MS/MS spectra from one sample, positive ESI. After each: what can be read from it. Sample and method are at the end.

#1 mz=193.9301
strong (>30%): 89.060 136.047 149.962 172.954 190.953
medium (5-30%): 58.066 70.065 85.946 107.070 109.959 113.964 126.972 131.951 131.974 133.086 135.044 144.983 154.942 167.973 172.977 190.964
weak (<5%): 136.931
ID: Reads as inorganic or metal-containing ion. Confidence 0.80. Retention time: 88 s.

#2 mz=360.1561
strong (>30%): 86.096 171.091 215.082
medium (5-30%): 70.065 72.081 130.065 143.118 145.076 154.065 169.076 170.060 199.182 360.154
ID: C18H22N3O5+; most likely C18H21N3O5 as [M+H]+. No structure assigned. Confidence 0.89. Retention time: 84 s.
Possible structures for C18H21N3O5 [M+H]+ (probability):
CC(C)C(NC(=O)C1Cc2c([nH]c3ccccc23)C(C(=O)O)N1)C(=O)O (in silico): 0.10
none of these: 0.90
Assigned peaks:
70.065 C4H8N+
72.081 C4H10N+
86.096 C5H12N+
130.065 C9H8N+
143.118 C7H15N2O+
145.076 C9H9N2+
154.065 C11H8N+
169.076 C11H9N2+
170.060 C11H8NO+
171.091 C11H11N2+
215.082 C12H11N2O2+
360.154 C18H22N3O5+ (precursor)

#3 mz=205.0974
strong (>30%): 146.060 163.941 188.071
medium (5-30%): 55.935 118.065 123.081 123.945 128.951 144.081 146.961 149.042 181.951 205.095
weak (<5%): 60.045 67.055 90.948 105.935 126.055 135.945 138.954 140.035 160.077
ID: [M+H]+ of C11H12N2O2; a weak lead is Tryptophan, NC(Cc1c[nH]c2ccccc12)C(=O)O or something close to it. A better scan would help confirm this. Confidence 0.66. Retention time: 84 s.
Possible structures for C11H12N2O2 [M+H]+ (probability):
Tryptophan, NC(Cc1c[nH]c2ccccc12)C(=O)O: 0.46
none of these: 0.54
Assigned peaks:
118.065 C8H8N+
123.081 C8H11O+
144.081 C10H10N+
146.060 C9H8NO+
160.077 C10H10NO+
188.071 C11H10NO2+
205.095 C11H13N2O2+ (precursor)

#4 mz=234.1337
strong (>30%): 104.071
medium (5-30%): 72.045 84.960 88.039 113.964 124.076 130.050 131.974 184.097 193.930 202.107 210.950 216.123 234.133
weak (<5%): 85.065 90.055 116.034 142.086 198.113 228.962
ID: Tentatively Methyl pantothenate, COC(=O)CCNC(=O)C(O)C(C)(C)CO (C10H19NO5, [M+H]+). Likely class: Carboxylic acids and derivatives. Confidence 0.62. Retention time: 89 s.
Possible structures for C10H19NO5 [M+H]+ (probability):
Methyl pantothenate, COC(=O)CCNC(=O)C(O)C(C)(C)CO: 0.62
none of these: 0.38
Assigned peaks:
72.045 C3H6NO+
88.039 C3H6NO2+
104.071 C4H10NO2+
124.076 C7H10NO+
130.050 C5H8NO3+
184.097 C9H14NO3+
202.107 C9H16NO4+
216.123 C10H18NO4+
234.133 C10H20NO5+ (precursor)

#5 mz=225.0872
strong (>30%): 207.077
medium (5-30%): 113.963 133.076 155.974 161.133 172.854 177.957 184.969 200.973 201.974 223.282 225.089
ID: C10H13N2O4+; most likely C10H12N2O4 as [M+H]+. No structure assigned. A better scan would help confirm this. Confidence 0.84. Retention time: 84 s.
Assigned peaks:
133.076 C8H9N2+
207.077 C10H11N2O3+
225.089 C10H13N2O4+ (precursor)

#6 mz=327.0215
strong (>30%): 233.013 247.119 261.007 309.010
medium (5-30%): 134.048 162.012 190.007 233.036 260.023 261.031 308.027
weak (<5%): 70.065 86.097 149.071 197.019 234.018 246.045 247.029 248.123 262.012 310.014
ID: Tentative composition C11H11N4O4S2+. Confidence 0.61. Retention time: 85 s.
Possible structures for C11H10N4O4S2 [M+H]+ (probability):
Hirudonucleodisulfide b, CSc1c(C(O)CO)sc2nc3[nH]c(=O)[nH]c(=O)c3nc12: 0.24
none of these: 0.76
Assigned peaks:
134.048 C7H6N2O+•
149.071 C8H9N2O+
162.012 C7H4N3S+
233.013 C9H5N4O2S+

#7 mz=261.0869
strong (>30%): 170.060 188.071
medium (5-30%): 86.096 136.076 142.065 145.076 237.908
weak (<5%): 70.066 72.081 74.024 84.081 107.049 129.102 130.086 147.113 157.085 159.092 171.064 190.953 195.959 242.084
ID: Likely O=C(O)C1Cc2c([nH]c3ccccc23)C(C(=O)O)N1 (C13H12N2O4, [M+H]+). Confidence 0.71. Retention time: 83 s.
Possible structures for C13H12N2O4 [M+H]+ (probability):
O=C(O)C1Cc2c([nH]c3ccccc23)C(C(=O)O)N1: 0.71
none of these: 0.29
Assigned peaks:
74.024 C2H4NO2+
136.076 C8H10NO+
142.065 C10H8N+
145.076 C9H9N2+
170.060 C11H8NO+
188.071 C11H10NO2+

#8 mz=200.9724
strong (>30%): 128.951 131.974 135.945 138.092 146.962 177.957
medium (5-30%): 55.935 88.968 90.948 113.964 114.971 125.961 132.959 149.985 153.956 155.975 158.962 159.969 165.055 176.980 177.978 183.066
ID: Likely iron adduct ion: FeC5H7NO4+. A better scan would help confirm this. Confidence 0.95. Retention time: 87 s.
